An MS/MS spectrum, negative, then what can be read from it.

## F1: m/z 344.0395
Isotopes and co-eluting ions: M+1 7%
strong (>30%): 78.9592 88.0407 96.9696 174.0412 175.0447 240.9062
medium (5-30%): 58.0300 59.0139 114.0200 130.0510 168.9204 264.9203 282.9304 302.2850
Formula candidates: C9H15NO11P-, score 0.79. If right, neutral C9H16NO11P, [M-H]-. If C9H15NO11P-: peaks explained: 174.0412 C6H8NO5-, 130.0510 C5H8NO3-, 114.0200 C4H4NO3-, 96.9696 H2O4P-, 88.0407 C3H6NO2-, 78.9592 O3P-, 59.0139 C2H3O2-, 58.0300 C2H4NO-. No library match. tR 1.2 min. Energy setting: 40.

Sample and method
Organism: Mus musculus
MS platform: Thermo Q Exactive HF hybrid Orbitrap
This injection: genotype: FMR1 knockout; material: anterior cingulate cortex; chromatography: Reversed phase; Thermo Hypersil GOLD aQ (100 x 2.1mm,1.9um); sample source: Anterior Cingulate Cortex; treatment: KO
Dataset: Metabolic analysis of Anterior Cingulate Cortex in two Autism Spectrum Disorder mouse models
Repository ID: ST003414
